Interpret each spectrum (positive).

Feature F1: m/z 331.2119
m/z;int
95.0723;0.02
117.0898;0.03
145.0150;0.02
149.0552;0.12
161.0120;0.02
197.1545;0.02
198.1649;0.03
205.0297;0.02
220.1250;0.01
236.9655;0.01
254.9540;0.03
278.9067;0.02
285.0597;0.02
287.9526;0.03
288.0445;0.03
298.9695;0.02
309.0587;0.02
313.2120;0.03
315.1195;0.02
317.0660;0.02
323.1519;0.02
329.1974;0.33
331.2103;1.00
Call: Best ion formula, uncertain: C15H32NaO6+. Another ion of the same compound would help confirm this. Retention 184 s.

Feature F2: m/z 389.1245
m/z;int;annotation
180.0394;0.09;
183.0207;0.07;
212.9066;0.05;
226.0500;0.05;
241.0519;0.10;
255.0530;0.05;
257.0533;0.05;
258.0768;0.07;
273.0398;0.11;C14H9O6+
285.0686;0.09;
287.0556;0.06;C15H11O6+
289.8871;0.05;
316.0670;0.08;
324.1717;0.12;
331.0830;0.15;C17H15O7+ (C3H6O lost)
338.9681;0.08;
341.0611;0.13;C18H13O7+ (C2H8O lost)
342.8121;0.09;
344.0435;0.08;
356.0927;0.07;
359.0746;0.95;C18H15O8+ (C2H6 lost)
360.0769;0.15;
364.0092;0.13;
367.7078;0.07;
372.3412;0.07;
373.0923;0.07;C19H17O8+ (CH4 lost)
374.1003;0.12;
375.1118;0.08;
376.1273;0.12;
387.2279;0.08;
389.1258;1.00;C20H21O8+ (precursor)
Call: Ion C20H21O8+, likely [M+H]+ of C20H20O8; structure open. Class: Flavonoids. Estimated probability 0.84. Retention 275 s.

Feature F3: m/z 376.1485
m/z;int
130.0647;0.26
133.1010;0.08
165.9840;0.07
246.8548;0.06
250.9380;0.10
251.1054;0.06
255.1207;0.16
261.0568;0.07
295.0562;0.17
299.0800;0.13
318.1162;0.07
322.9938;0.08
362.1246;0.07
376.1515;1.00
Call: Low-mass fragments fit 133.1010 C10H13+, 130.0647 C9H8N+. No formula scored well. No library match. Retention 235 s.

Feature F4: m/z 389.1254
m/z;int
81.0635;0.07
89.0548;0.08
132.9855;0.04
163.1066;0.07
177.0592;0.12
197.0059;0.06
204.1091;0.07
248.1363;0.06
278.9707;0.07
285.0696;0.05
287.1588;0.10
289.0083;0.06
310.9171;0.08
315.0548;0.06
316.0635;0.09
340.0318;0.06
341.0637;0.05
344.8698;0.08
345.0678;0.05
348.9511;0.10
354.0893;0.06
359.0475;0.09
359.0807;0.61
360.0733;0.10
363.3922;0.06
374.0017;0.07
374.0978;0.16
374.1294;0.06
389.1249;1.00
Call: The ion is C20H21O8+. A better scan would help confirm this. Retention 263 s.

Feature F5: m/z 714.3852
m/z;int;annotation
126.0915;0.05;C7H12NO+
136.0742;0.14;C8H10NO+
137.0839;0.06;
159.0760;0.11;C6H11N2O3+
169.1317;0.36;
170.1375;0.05;
187.1109;0.11;C13H15O+
196.1202;0.05;
197.1290;0.11;C10H17N2O2+
221.0883;0.07;C6H13N4O5+
235.1407;0.08;
253.1436;0.07;
256.1251;0.12;C6H18N5O6+
266.1891;0.06;C19H24N+
294.1557;0.08;
318.0743;0.05;
355.2114;0.07;
360.1882;0.06;
372.9936;0.05;
404.1967;0.05;C24H26N3O3+
490.2726;0.11;
500.2446;0.08;
503.9723;0.06;
518.2593;0.14;
535.2509;0.05;
549.2824;0.05;
564.1689;0.06;
571.2937;0.09;
587.3323;0.08;
595.0035;0.06;
595.4283;0.05;
597.2933;0.05;C31H41N4O8+
615.3069;0.12;C30H43N6O8+ (C5H9NO lost)
696.3714;0.13;C35H50N7O8+ (H2O lost)
697.3638;0.16;
714.3844;1.00;C35H52N7O9+ (precursor)
Call: Ion C35H52N7O9+, likely [M+H]+ of C35H51N7O9; structure open. Class: Carboxylic acids and derivatives. A better scan would help confirm this. Estimated probability 0.92. Retention 216 s.
Possible structures for C35H51N7O9 [M+H]+ (probability): 19% CC(C)C1NC(=O)C2CCCN2C(=O)C(C(C)C)NC(=O)C2CCCN2C(=O)C(C(C)O)NC(=O)CNC(=O)C(Cc2ccc(O)cc2)NC1=O (in silico); 81% none of these

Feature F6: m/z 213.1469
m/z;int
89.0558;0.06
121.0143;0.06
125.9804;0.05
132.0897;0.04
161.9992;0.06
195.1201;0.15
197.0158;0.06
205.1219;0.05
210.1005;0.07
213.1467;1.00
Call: Best ion formula, uncertain: C10H22NaO3+. Another ion of the same compound would help confirm this. Retention 229 s.

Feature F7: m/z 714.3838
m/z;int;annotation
139.0749;0.07;C8H11O2+
169.1371;0.21;
170.1416;0.09;
180.8818;0.10;
197.1262;0.22;
198.1328;0.08;C8H16N5O+
203.1788;0.07;C15H23+
238.1124;0.07;C6H16N5O5+
239.0210;0.07;
262.1458;0.06;
263.1384;0.08;C14H19N2O3+
278.1254;0.08;
294.1803;0.07;C15H24N3O3+
320.1656;0.07;
365.2235;0.06;
373.1271;0.10;
375.1697;0.09;
383.1712;0.08;
405.1006;0.09;C17H17N4O8+
446.2397;0.07;
472.2545;0.07;
475.0891;0.08;
514.2625;0.07;
515.1466;0.07;C22H23N6O9+
516.5471;0.10;
518.2563;0.22;
519.3493;0.07;
559.2070;0.08;
582.2006;0.12;
614.6690;0.07;
616.3461;0.07;
618.9706;0.08;
677.2147;0.07;
696.3784;0.31;
697.3730;0.09;
714.3812;1.00;C35H52N7O9+ (precursor)
Call: Ion C35H52N7O9+, likely [M+H]+ of C35H51N7O9; structure open. A better scan would help confirm this. Estimated probability 0.92. Retention 217 s.
Possible structures for C35H51N7O9 [M+H]+ (probability): 19% CC(C)C1NC(=O)C2CCCN2C(=O)C(C(C)C)NC(=O)C2CCCN2C(=O)C(C(C)O)NC(=O)CNC(=O)C(Cc2ccc(O)cc2)NC1=O (in silico); 81% none of these

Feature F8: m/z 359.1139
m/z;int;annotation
84.0386;0.03;
90.9699;0.02;
98.9734;0.03;
139.0019;0.03;
147.0519;0.02;
157.0529;0.02;
165.0342;0.03;
165.0538;0.03;C9H9O3+
171.0255;0.02;
209.0602;0.02;C14H9O2+
220.9312;0.02;
239.0751;0.05;
241.0462;0.02;
270.0917;0.02;
271.9352;0.02;
283.0669;0.03;
285.0409;0.02;C15H9O6+ (C4H10O lost)
286.0500;0.02;
297.0971;0.02;
299.0638;0.03;
299.8877;0.02;
301.0691;0.14;C16H13O6+ (C3H6O lost)
302.0611;0.02;
306.8678;0.03;
326.0784;0.28;
327.0854;0.05;C18H15O6+ (CH4O lost)
328.1113;0.05;
329.0684;0.21;
330.0680;0.04;
330.9650;0.03;
332.1032;0.02;
341.1055;0.02;
343.0695;0.03;
344.0913;0.06;
346.7701;0.03;
359.1150;1.00;C19H19O7+ (precursor)
Call: Ion C19H19O7+, likely [M+H]+ of C19H18O7; structure open. Class: Flavonoids. Estimated probability 0.84. Retention 248 s.
Possible structures for C19H18O7 [M+H]+ (probability): 5% 5,4'-dihydroxy-3,7,8-trimethoxy-6-c-methylflavone, COc1c(C)c(O)c2c(=O)c(OC)c(-c3ccc(O)cc3)oc2c1OC; 4% COc1ccc(-c2oc3cc(OC)c(OC)c(O)c3c(=O)c2C)cc1O; 3% 8-C-Methyl-6-hydroxykaempferol 3,6,7-trimethyl ether, COc1c(OC)c(O)c2c(=O)c(OC)c(-c3ccc(O)cc3)oc2c1C; 88% none of these

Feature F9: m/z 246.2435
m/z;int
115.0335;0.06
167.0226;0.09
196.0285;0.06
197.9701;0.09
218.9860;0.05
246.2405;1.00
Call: Best ion formula, uncertain: C14H32NO2+. A better scan would help confirm this. Retention 251 s.

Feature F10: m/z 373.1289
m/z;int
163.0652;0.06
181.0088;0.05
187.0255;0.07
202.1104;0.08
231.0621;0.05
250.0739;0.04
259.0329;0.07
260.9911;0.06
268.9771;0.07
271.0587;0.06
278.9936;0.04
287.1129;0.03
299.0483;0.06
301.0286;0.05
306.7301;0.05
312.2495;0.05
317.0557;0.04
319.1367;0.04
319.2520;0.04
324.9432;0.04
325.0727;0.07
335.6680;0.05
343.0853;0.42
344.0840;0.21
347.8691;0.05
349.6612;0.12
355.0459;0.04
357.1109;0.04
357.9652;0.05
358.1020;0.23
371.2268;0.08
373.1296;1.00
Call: Ion C20H21O7+, likely [M+H]+ of C20H20O7; structure open. Retention 269 s.

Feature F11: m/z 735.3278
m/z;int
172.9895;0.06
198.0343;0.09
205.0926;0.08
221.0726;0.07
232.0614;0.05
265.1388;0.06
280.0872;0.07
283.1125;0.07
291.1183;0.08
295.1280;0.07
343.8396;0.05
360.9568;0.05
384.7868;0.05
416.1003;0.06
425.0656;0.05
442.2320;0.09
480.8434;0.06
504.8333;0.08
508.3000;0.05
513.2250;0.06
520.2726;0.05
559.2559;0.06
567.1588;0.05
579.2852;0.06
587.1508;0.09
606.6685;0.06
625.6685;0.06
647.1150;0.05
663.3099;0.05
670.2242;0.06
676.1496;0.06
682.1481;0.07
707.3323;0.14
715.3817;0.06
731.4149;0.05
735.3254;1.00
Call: Best ion formula, uncertain: C37H44N8NaO7+. A better scan would help confirm this. Estimated probability 0.80. Retention 236 s.

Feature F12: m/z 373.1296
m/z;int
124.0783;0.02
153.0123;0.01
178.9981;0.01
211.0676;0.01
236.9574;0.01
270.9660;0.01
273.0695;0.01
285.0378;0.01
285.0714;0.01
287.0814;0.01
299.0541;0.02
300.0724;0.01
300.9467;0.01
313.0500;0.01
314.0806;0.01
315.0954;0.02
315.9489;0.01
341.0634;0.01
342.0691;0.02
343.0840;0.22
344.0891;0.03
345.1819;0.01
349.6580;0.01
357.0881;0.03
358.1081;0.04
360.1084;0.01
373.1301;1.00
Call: The ion is C20H21O7+. A better scan would help confirm this. Retention 271 s.

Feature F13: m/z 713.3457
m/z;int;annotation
95.0799;0.04;
125.0719;0.05;C6H9N2O+
141.0937;0.03;
159.0915;0.17;C10H11N2+
195.1097;0.03;
212.1342;0.07;C5H18N5O4+
229.1228;0.03;
230.1006;0.03;
256.1743;0.03;
264.1479;0.05;C17H18N3+
284.1403;0.08;
334.1610;0.05;
346.1636;0.05;
349.1371;0.05;
350.2500;0.03;
353.1871;0.04;
357.1507;0.03;
366.9607;0.03;
381.1870;0.05;
381.2400;0.04;
381.9828;0.03;
382.2149;0.03;
431.2010;0.04;
517.3322;0.04;
570.2892;0.04;
582.9064;0.03;
585.7947;0.04;
586.2871;0.05;
589.3032;0.04;
614.3158;0.04;
666.3682;0.04;
685.3488;0.15;C36H45N8O6+ (CO lost)
686.3499;0.08;
687.3589;0.07;
711.2081;0.05;
713.3428;1.00;C37H45N8O7+ (precursor)
Call: Ion C37H45N8O7+, likely [M+H]+ of C37H44N8O7; structure open. Class: Carboxylic acids and derivatives. A better scan would help confirm this. Estimated probability 0.90. Retention 235 s.
Possible structures for C37H44N8O7 [M+H]+ (probability): 17% CC1NC(=O)CNC(=O)CNC(=O)C(Cc2ccccc2)NC(=O)C(Cc2c[nH]c3ccccc23)NC(=O)C2CCCN2C(=O)C2CCCN2C1=O (in silico); 83% none of these

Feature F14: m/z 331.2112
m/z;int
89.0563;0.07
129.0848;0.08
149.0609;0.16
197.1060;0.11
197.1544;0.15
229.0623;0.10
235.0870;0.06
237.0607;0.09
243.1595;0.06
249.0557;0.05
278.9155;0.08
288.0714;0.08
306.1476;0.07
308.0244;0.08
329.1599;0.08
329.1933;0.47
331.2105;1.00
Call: Best ion formula, uncertain: C15H32NaO6+. Another ion of the same compound would help confirm this. Retention 186 s.

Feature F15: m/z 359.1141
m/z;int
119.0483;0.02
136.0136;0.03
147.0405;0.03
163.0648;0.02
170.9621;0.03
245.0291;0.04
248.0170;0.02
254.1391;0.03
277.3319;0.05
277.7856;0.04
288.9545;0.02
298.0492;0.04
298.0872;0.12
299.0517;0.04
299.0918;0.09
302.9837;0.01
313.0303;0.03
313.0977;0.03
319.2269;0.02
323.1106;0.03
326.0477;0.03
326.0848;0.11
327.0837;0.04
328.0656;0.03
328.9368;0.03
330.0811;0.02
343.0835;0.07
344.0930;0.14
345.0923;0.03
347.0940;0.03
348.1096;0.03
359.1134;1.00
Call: Best ion formula, uncertain: C19H19O7+. Retention 243 s.

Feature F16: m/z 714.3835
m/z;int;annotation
115.0352;0.04;
136.0743;0.14;C8H10NO+
153.1098;0.06;
167.0728;0.07;
169.1315;0.35;
170.1342;0.10;
193.1006;0.04;C15H13+
197.1262;0.10;
207.0666;0.05;C12H7N4+
224.1419;0.05;C16H18N+
238.1239;0.04;
251.1545;0.04;C17H19N2+
294.1838;0.05;C20H24NO+
295.0593;0.06;
295.1676;0.05;
318.1473;0.05;
320.1593;0.05;
335.1077;0.05;
355.1972;0.04;
372.1303;0.04;
494.2950;0.04;
513.1200;0.06;
518.2591;0.11;
519.2778;0.07;
548.1504;0.04;
585.3513;0.04;
587.3046;0.04;C30H43N4O8+
593.6395;0.04;
607.2092;0.05;
615.3235;0.05;
624.7302;0.04;
686.3958;0.05;
696.3698;0.19;C35H50N7O8+ (H2O lost)
698.3834;0.06;
711.3912;0.05;
714.3823;1.00;C35H52N7O9+ (precursor)
Call: Best ion formula, uncertain: C35H52N7O9+. A better scan would help confirm this. Estimated probability 0.79. Retention 215 s.

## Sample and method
Organism: Citrus sinensis
Acquired on: maXis 4G
Material: leaf
Extract: ethanol (100%)
Study: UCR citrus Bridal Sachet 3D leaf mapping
